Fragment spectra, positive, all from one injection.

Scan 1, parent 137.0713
strong (>30%): 70.0655 [C4H8N+ loss of C3HNO] 84.0558 85.0762 98.0601 [C5H8NO+ loss of C2HN]
medium (5-30%): 55.0547 [C4H7+ loss of C3H2N2O] 56.0500 [C3H6N+ loss of C4H3NO] 81.0339 [C5H5O+ loss of C2H4N2] 82.0653 [C5H8N+ loss of C2HNO] 84.0810 86.0603 94.0654 [C6H8N+ loss of HNCO] 96.0555 97.0762 108.0444 [C6H6NO+ loss of CH3N] 110.0602 [C6H8NO+ loss of HCN] 112.0757 122.0600 122.0970
Assignment: Tentative composition C7H9N2O+. Retention 35 s.

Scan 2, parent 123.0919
strong (>30%): 70.0655 [C4H8N+ loss of C3H3N] 82.0654 [C5H8N+ loss of C2H3N] 83.0606 [C4H7N2+ loss of C3H4] 84.9599 97.0762 [C5H9N2+ loss of C2H2] 98.0602
medium (5-30%): 56.0499 [C3H6N+ loss of C4H5N] 77.1043 80.0498 [C5H6N+ loss of C2H5N] 84.0811 [C5H10N+ loss of C2HN] 110.0841
Assignment: Tentative composition C7H11N2+. Retention 35 s.

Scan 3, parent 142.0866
strong (>30%): 72.0811 [C4H10N+ loss of C3H2O2] 99.0918 110.0603 [C6H8NO+ loss of CH4O] 113.9639 124.0760 [C7H10NO+ loss of H2O] 142.0867 [precursor]
medium (5-30%): 56.9428 70.0654 [C4H8N+ loss of C3H4O2] 72.9375 81.0702 [C6H9+ loss of CH3NO2] 82.0654 [C5H8N+ loss of C2H4O2] 85.0763 96.0447 [C5H6NO+ loss of C2H6O] 96.0809 [C6H10N+ loss of CH2O2] 98.0602 [C5H8NO+ loss of C2H4O] 100.0759 [C5H10NO+ loss of C2H2O] 114.0918 [C6H12NO+ loss of CO] 131.9746
Assignment: Ion C7H12NO2+, likely [M+H]+ of C7H11NO2; structure open. Retention 35 s.

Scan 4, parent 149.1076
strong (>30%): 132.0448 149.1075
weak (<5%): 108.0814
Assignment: Tentative composition C9H13N2+. Retention 36 s.

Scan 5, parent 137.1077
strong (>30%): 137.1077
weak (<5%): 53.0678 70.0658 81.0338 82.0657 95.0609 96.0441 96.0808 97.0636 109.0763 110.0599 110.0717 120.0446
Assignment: Tentative composition C8H13N2+. Retention 37 s.

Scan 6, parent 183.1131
strong (>30%): 113.9640 124.0761 [C7H10NO+ loss of C2H5NO] 138.0553 [C7H8NO2+ loss of C2H7N] 165.0662 165.1025 [C9H13N2O+ loss of H2O] 166.0864 [C9H12NO2+ loss of NH3] 183.1134 [precursor]
medium (5-30%): 70.0655 [C4H8N+] 110.0603 [C6H8NO+ loss of C3H7NO] 123.0557 [C6H7N2O+ loss of C3H8O] 123.0916 [C7H11N2+ loss of C2H4O2] 124.0397 [C6H6NO2+ loss of C3H9N] 137.0714 [C7H9N2O+ loss of C2H6O] 138.0920 [C8H12NO+ loss of CH3NO] 141.1026 [C7H13N2O+ loss of C2H2O] 141.9589 151.0866 [C8H11N2O+ loss of CH4O] 152.0711 [C8H10NO2+ loss of CH5N]
Assignment: Tentative composition C9H15N2O2+. A better scan would help confirm this. Retention 37 s.

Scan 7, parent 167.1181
strong (>30%): 84.9599 139.0871 [C7H11N2O+ loss of C2H4] 150.0918 [C9H12NO+ loss of NH3] 167.1181 [precursor]
medium (5-30%): 70.0655 [C4H8N+ loss of C5H7NO] 105.0336 108.0446 [C6H6NO+ loss of C3H9N] 111.0919 [C6H11N2+ loss of C3H4O] 121.0761 [C7H9N2+ loss of C2H6O] 122.0602 [C7H8NO+ loss of C2H7N] 122.0966 [C8H12N+ loss of CH3NO] 125.0711 [C6H9N2O+ loss of C3H6] 140.0709 149.0716 149.1074 [C9H13N2+ loss of H2O] 150.0550
weak (<5%): 94.0653 [C6H8N+ loss of C3H7NO] 139.1235 [C8H15N2+ loss of CO]
Assignment: Ion C9H15N2O+, likely [M+H]+ of C9H14N2O; structure open. Retention 38 s.

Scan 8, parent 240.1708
strong (>30%): 70.0655 [C4H8N+] 86.0602 [C4H8NO+] 115.0868 [C5H11N2O+] 129.1025 [C6H13N2O+]
medium (5-30%): 72.0811 [C4H10N+] 84.0809 [C5H10N+] 86.0965 [C5H12N+] 98.0602 [C5H8NO+] 100.0758 [C5H10NO+] 112.0758 [C6H10NO+] 113.0712 [C5H9N2O+] 116.0712 [C5H10NO2+] 127.0872 [C6H11N2O+] 128.0903 140.0710 [C7H10NO2+] 183.1491 [C10H19N2O+ loss of C2H3NO] 197.0923 225.1606
Assignment: Tentative composition C12H22N3O2+. Retention 38 s.

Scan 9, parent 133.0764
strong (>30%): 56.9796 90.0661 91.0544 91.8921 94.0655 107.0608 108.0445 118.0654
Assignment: The ion is C8H9N2+. A better scan would help confirm this. Retention 38 s.

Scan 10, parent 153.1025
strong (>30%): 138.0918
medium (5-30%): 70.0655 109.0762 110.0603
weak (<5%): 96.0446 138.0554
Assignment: The ion is C8H13N2O+. Retention 39 s.

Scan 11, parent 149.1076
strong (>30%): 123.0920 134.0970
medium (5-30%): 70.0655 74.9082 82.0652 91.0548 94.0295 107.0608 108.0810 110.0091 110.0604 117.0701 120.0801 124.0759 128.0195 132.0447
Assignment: The ion is C9H13N2+. Retention 40 s.

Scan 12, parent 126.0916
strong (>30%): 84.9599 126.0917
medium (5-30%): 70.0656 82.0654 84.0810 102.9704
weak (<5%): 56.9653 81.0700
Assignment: The ion is C7H12NO+. A better scan would help confirm this. Retention 40 s.

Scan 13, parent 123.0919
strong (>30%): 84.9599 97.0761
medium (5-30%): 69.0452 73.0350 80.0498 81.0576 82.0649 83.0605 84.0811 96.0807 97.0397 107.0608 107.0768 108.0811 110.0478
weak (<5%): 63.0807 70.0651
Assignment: Tentative composition C7H11N2+. Much of the strong signal is not assigned to this ion. Retention 40 s.

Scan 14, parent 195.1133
strong (>30%): 70.0655 [C4H8N+] 151.0866 [C8H11N2O+ loss of C2H4O] 152.0708 [C8H10NO2+ loss of C2H5N] 162.0554 169.0971 [C8H13N2O2+ loss of C2H2] 179.0818 [C9H11N2O2+ loss of CH4] 179.1178
medium (5-30%): 72.0811 [C4H10N+] 84.0809 [C5H10N+] 98.0601 [C5H8NO+ loss of C5H7NO] 134.0605 [C8H8NO+ loss of C2H7NO] 137.0712 [C7H9N2O+ loss of C3H6O] 137.1078 [C8H13N2+ loss of C2H2O2] 151.1232 [C9H15N2+ loss of CO2] 154.0866 [C8H12NO2+ loss of C2H3N] 165.1023 [C9H13N2O+ loss of CH2O] 167.1183 [C9H15N2O+ loss of CO] 180.1015
Assignment: Tentative composition C10H15N2O2+. A better scan would help confirm this. Retention 41 s.
Structure candidates for C10H14N2O2 [M+H]+, most likely first: O=C1C2CCCN2C(=O)C2CCCN12 0.17; something else 0.83

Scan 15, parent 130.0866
strong (>30%): 70.0655 [C4H8N+ loss of C2H4O2] 71.0495 [C4H7O+ loss of C2H5NO] 98.0602 [C5H8NO+ loss of CH4O] 130.0865 [precursor]
medium (5-30%): 56.0499 [C3H6N+ loss of C3H6O2] 72.0812 [C4H10N+ loss of C2H2O2] 84.0808 [C5H10N+ loss of CH2O2]
weak (<5%): 88.0758 [C4H10NO+ loss of C2H2O]
Assignment: Ion C6H12NO2+, likely [M+H]+ of C6H11NO2; structure open. Retention 41 s.

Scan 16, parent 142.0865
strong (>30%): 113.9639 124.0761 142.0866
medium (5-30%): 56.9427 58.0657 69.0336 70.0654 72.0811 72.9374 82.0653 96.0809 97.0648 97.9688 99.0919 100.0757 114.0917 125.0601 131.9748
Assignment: Ion C7H12NO2+, likely [M+H]+ of C7H11NO2; structure open. Retention 42 s.

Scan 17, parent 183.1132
strong (>30%): 70.0655 [C4H8N+] 115.0869 [C5H11N2O+ loss of C4H4O]
medium (5-30%): 72.0811 [C4H10N+] 84.0809 [C5H10N+ loss of C4H5NO2] 86.0966 [C5H12N+ loss of C4H3NO2] 98.0602 [C5H8NO+ loss of C4H7NO] 100.0759 [C5H10NO+ loss of C4H5NO] 110.0966 [C7H12N+ loss of C2H3NO2] 112.0760 [C6H10NO+ loss of C3H5NO] 114.0915 [C6H12NO+ loss of C3H3NO] 126.0916 [C7H12NO+ loss of C2H3NO] 139.0865 [C7H11N2O+ loss of C2H4O] 140.0710 [C7H10NO2+ loss of C2H5N] 140.1076 [C8H14NO+ loss of HNCO] 154.0864 [C8H12NO2+ loss of CH3N] 167.1178 168.1022 168.1385
Assignment: Tentative composition C9H15N2O2+. Retention 42 s.

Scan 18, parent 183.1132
strong (>30%): 70.0656 [C4H8N+] 113.9640 138.0917 [C8H12NO+ loss of CH3NO] 165.0661 165.1021 [C9H13N2O+ loss of H2O] 183.1133 [precursor]
medium (5-30%): 72.0811 [C4H10N+] 86.0965 [C5H12N+ loss of C4H3NO2] 124.0761 [C7H10NO+ loss of C2H5NO] 137.0714 [C7H9N2O+ loss of C2H6O] 137.1074 [C8H13N2+ loss of CH2O2] 138.0550 [C7H8NO2+ loss of C2H7N] 141.1028 [C7H13N2O+ loss of C2H2O] 141.9592 152.0711 [C8H10NO2+ loss of CH5N] 152.1071 166.0865 [C9H12NO2+ loss of NH3] 166.1227
Assignment: Tentative composition C9H15N2O2+. A better scan would help confirm this. Retention 43 s.

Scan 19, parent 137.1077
strong (>30%): 70.0655 [C4H8N+ loss of C4H5N] 72.0810 [C4H10N+ loss of C4H3N] 80.0495 [C5H6N+ loss of C3H7N] 83.0605 [C4H7N2+ loss of C4H6] 84.0560 94.0649 [C6H8N+ loss of C2H5N] 96.0809 [C6H10N+ loss of C2H3N] 97.0761 [C5H9N2+ loss of C3H4] 110.0959 [C7H12N+ loss of HCN] 111.0552 111.0917 [C6H11N2+ loss of C2H2] 121.0762 [C7H9N2+ loss of CH4] 122.0603 122.0966
medium (5-30%): 110.0597 112.0759 122.0239
Assignment: The ion is C8H13N2+. Retention 43 s.

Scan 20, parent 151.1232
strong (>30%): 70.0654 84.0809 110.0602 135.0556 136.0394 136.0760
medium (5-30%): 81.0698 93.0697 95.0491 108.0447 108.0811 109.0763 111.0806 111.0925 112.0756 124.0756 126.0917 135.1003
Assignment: The ion is C9H15N2+. A better scan would help confirm this. Much of the strong signal is not assigned to this ion. Retention 44 s.

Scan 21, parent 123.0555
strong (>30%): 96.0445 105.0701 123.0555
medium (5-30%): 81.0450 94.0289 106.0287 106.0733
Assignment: Ion C6H7N2O+, likely [M+H]+ of C6H6N2O; structure open. Retention 44 s.

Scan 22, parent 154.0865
strong (>30%): 70.0656 [C4H8N+ loss of C4H4O2] 82.0653 [C5H8N+ loss of C3H4O2] 86.0966 110.0603 [C6H8NO+ loss of C2H4O] 114.0552 [C5H8NO2+ loss of C3H4] 138.0920
medium (5-30%): 69.0702 [C5H9+ loss of C3H3NO2] 86.0603 [C4H8NO+ loss of C4H4O] 96.0445 [C5H6NO+ loss of C3H6O] 97.0651 [C6H9O+ loss of C2H3NO] 98.0603 [C5H8NO+ loss of C3H4O] 110.0966 [C7H12N+ loss of CO2] 111.0805 [C7H11O+ loss of HNCO] 112.0760 [C6H10NO+ loss of C2H2O] 114.0917 127.1231 138.0553 [C7H8NO2+ loss of CH4] 139.0866
Assignment: Tentative composition C8H12NO2+. Retention 45 s.

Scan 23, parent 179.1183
strong (>30%): 70.0655 [C4H8N+] 84.0446 [C4H6NO+ loss of C6H9N] 111.0919 [C6H11N2+ loss of C4H4O] 136.0762 [C8H10NO+ loss of C2H5N] 150.0917 [C9H12NO+ loss of CH3N] 163.0864 [C9H11N2O+ loss of CH4] 163.1230 164.0709 164.1075
medium (5-30%): 94.0287 [C5H4NO+ loss of C5H11N] 109.0760 [C6H9N2+ loss of C4H6O] 120.0809 [C8H10N+ loss of C2H5NO] 122.0602 [C7H8NO+ loss of C3H7N] 137.0711 [C7H9N2O+ loss of C3H6] 138.0917 [C8H12NO+ loss of C2H3N] 139.0871 [C7H11N2O+ loss of C3H4] 150.0555 153.1030 [C8H13N2O+ loss of C2H2]
Assignment: Tentative composition C10H15N2O+. May be an in-source fragment. Retention 45 s.

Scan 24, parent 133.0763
strong (>30%): 133.0764 [precursor]
weak (<5%): 71.0706 80.0494 [C5H6N+ loss of C3H3N] 81.9025 84.9496 91.0542 [C7H7+ loss of CH2N2] 106.0653 [C7H8N+ loss of HCN] 106.9921 107.0602 [C6H7N2+ loss of C2H2] 118.0655
Assignment: Tentative composition C8H9N2+. Retention 45 s.
Structure candidates, most likely first: 7-methyl-4H-azepine-4-carbonitrile, CC1=NC=CC(C#N)C=C1 as [M+H]+ 0.08; 2-Acetyl-3-ethylpyrazine, CCc1nccnc1C(C)=O as [M+H-H2O]+ 0.04; 4-methyl-7H-cyclopenta[d]pyrimidine, Cc1ncnc2c1C=CC2 as [M+H]+ 0.04; something else 0.84

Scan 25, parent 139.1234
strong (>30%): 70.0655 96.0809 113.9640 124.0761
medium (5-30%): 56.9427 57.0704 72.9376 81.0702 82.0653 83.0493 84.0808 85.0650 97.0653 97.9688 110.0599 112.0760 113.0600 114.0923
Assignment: Tentative composition C8H15N2+. A better scan would help confirm this. Much of the strong signal is not assigned to this ion. Retention 45 s.

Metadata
Species: Homo sapiens
Instrument: Q Exactive
Method: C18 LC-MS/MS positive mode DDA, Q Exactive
Treatment: hydrogen peroxide bleaching
Material: tooth crown (enamel and dentin)
Data set: phase 3 300 human teeth samples
